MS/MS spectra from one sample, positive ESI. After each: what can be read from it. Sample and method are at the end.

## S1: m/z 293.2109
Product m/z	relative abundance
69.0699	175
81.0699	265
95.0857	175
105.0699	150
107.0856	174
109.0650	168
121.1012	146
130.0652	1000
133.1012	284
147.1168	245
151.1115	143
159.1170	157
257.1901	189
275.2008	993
Ion C18H29O3+, likely [M+H]+ of C18H28O3; structure open. RT = 8.6 min.
Chance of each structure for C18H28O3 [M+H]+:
FA 18:4+1O, CCC=CCC1C(=O)C=CC1CCCCCCCC(=O)O, p=0.07
10-OPDA, CCC=CCC1C=CC(=O)C1CCCCCCCC(=O)O, p=0.03
other, p=0.90
Peak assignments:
69.0699 C5H9+
81.0699 C6H9+
95.0857 C7H11+
105.0699 C8H9+
107.0856 C8H11+
109.0650 C7H9O+
121.1012 C9H13+
133.1012 C10H13+
147.1168 C11H15+
151.1115 C10H15O+
159.1170 C12H15+
257.1901 C18H25O+ loss of 2 H2O
275.2008 C18H27O2+ loss of H2O

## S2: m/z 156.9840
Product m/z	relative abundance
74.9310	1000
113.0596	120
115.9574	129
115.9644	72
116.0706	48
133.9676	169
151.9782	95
Likely inorganic or metal-containing ion. RT = 8.7 min

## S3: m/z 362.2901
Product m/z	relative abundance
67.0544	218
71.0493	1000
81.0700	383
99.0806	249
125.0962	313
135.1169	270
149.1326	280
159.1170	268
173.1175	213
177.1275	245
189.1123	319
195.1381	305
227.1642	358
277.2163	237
Tentatively the lipid FA 19:1;O3 (C19H36O5, [M+NH4]+). RT = 8.9 min.
Peak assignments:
67.0544 C5H7+
71.0493 C4H7O+
81.0700 C6H9+
99.0806 C6H11O+
125.0962 C8H13O+
135.1169 C10H15+
149.1326 C11H17+
159.1170 C12H15+
173.1175 C9H17O3+
177.1275 C12H17O+
189.1123 C9H17O4+
195.1381 C12H19O2+
277.2163 C18H29O2+ loss of CH11NO3

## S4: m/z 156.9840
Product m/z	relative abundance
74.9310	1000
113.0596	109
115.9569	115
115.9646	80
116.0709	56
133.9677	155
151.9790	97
Likely inorganic or metal-containing ion. RT = 9.3 min

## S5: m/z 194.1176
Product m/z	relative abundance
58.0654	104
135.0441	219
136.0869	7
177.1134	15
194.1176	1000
Tentatively (4-carboxyphenyl)methyl-trimethylazanium, C[N+](C)(C)Cc1ccc(C(=O)O)cc1 or a related isomer (C11H16NO2, [M]+). RT = 9.6 min.
Chance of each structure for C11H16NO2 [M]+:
(4-carboxyphenyl)methyl-trimethylazanium, C[N+](C)(C)Cc1ccc(C(=O)O)cc1, p=0.35
(3-carboxyphenyl)methyl-trimethylazanium, C[N+](C)(C)Cc1cccc(C(=O)O)c1, p=0.06
other, p=0.59
Peak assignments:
58.0654 C3H8N+
135.0441 C8H7O2+ loss of C3H9N
194.1176 C11H16NO2+ (precursor)

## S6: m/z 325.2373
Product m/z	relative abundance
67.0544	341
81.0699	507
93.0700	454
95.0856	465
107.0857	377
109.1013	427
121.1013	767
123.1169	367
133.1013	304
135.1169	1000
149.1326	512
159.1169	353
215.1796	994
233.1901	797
Probably MG 16:3, C19H32O4, as [M+H]+. RT = 9.9 min.
Peak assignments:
67.0544 C5H7+
81.0699 C6H9+
93.0700 C7H9+
95.0856 C7H11+
107.0857 C8H11+
109.1013 C8H13+
121.1013 C9H13+
123.1169 C9H15+
133.1013 C10H13+
135.1169 C10H15+
149.1326 C11H17+
159.1169 C12H15+
215.1796 C16H23+
233.1901 C16H25O+ loss of C3H8O3

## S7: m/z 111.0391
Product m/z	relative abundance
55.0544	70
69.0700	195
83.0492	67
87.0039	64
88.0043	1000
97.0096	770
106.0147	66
Unassigned. RT = 10.3 min

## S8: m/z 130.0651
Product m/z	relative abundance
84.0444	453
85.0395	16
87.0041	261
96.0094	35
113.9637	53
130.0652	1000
Best ion formula, uncertain: C9H8N+. RT = 10.4 min

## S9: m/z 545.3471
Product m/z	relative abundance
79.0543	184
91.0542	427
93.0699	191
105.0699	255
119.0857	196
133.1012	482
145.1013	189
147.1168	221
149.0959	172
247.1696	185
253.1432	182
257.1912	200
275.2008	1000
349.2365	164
Ion C32H49O7+, likely [M+H]+ of C32H48O7; structure open. RT = 10.5 min.
Peak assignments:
79.0543 C6H7+
91.0542 C7H7+
93.0699 C7H9+
105.0699 C8H9+
119.0857 C9H11+
133.1012 C10H13+
145.1013 C11H13+
147.1168 C11H15+
149.0959 C10H13O+
247.1696 C16H23O2+
253.1432 C14H21O4+
275.2008 C18H27O2+

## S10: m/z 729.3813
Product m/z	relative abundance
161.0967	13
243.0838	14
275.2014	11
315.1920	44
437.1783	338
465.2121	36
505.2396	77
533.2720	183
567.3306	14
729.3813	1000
Ion C38H58NaO12+, likely [M+Na]+ of C38H58O12; structure open. RT = 10.5 min.
Peak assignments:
243.0838 C9H16NaO6+
437.1783 C20H30NaO9+
465.2121 C24H33O9+
505.2396 C25H38NaO9+
533.2720 C27H42NaO9+
567.3306 C32H48NaO7+
729.3813 C38H58NaO12+ (precursor)

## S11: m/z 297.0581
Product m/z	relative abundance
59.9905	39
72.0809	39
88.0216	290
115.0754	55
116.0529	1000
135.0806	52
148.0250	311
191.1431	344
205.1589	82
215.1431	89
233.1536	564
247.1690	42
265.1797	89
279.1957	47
Low-mass fragments fit 115.0754 C6H11O2+. RT = 10.7 min

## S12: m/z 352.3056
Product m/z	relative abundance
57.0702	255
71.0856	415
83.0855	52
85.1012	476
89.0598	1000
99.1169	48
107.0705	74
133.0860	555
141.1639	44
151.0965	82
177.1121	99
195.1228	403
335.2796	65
Tentatively 2-[2-[2-(2-decoxyethoxy)ethoxy]ethoxy]ethanol, CCCCCCCCCCOCCOCCOCCOCCO or a related isomer (C18H38O5, [M+NH4]+). RT = 10.7 min.
Chance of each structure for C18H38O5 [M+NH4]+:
2-[2-[2-(2-decoxyethoxy)ethoxy]ethoxy]ethanol, CCCCCCCCCCOCCOCCOCCOCCO, p=0.58
2-[2-[2-[2-(8-methylnonoxy)ethoxy]ethoxy]ethoxy]ethanol, CC(C)CCCCCCCOCCOCCOCCOCCO, p=0.08
other, p=0.34
Peak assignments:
57.0702 C4H9+
71.0856 C5H11+
83.0855 C6H11+
85.1012 C6H13+
99.1169 C7H15+
107.0705 C4H11O3+
141.1639 C10H21+
151.0965 C6H15O4+
195.1228 C8H19O5+
335.2796 C18H39O5+ loss of NH3

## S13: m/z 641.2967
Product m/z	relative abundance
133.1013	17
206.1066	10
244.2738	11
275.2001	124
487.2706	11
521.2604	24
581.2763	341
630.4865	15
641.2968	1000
Mass differences fit C2H4O2 to 581.2763. Low-mass fragments fit 133.1013 C10H13+. RT = 10.8 min

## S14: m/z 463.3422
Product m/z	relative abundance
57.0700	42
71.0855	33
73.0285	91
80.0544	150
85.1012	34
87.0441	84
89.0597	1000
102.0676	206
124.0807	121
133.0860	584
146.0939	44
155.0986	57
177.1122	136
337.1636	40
Low-mass fragments fit 133.0860 C6H13O3+, 89.0597 C4H9O2+, 87.0441 C4H7O2+, 73.0285 C3H5O2+. RT = 11.1 min

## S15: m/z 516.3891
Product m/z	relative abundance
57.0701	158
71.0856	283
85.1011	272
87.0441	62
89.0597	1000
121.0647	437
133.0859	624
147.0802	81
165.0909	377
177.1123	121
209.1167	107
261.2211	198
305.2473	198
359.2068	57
Tentatively CCCCCCCCCCc1ccc(OCCOCCOCCOCCOCCOCCO)cc1 or a related isomer (C28H50O7, [M+NH4]+). RT = 11.3 min.
Chance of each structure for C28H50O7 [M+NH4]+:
CCCCCCCCCCc1ccc(OCCOCCOCCOCCOCCOCCO)cc1, p=0.30
CCCCCCCC(C)(C)c1ccc(OCCOCCOCCOCCOCCOCCO)cc1 (in silico), p=0.03
other, p=0.67
Peak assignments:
57.0701 C4H9+
71.0856 C5H11+
85.1011 C6H13+
87.0441 C4H7O2+
121.0647 C8H9O+
147.0802 C10H11O+
165.0909 C10H13O2+
209.1167 C12H17O3+
261.2211 C18H29O+
359.2068 C18H31O7+

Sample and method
Organism or sample type: Arabidopsis thaliana
Instrument: Q Exactive
Genotype: tt4-2 mutant expressing kava SPS2
Project: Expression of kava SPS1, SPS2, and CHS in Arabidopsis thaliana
